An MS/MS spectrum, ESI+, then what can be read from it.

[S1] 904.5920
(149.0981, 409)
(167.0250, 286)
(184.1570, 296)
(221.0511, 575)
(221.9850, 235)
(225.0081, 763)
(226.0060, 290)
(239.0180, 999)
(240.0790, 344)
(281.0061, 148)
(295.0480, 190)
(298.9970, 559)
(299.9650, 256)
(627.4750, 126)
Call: Tentatively the lipid PI 38:4 (C47H83O13P, [M+NH4]+). RT = 35.4 min

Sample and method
Source: Homo sapiens
Mass spectrometer: Orbitrap Eclipse
Preparation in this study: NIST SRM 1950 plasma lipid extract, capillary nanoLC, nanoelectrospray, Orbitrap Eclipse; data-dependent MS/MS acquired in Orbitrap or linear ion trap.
Run details: material: plasma (NIST SRM 1950 reference material); method: MS/MS in quadrupole linear ion trap
Data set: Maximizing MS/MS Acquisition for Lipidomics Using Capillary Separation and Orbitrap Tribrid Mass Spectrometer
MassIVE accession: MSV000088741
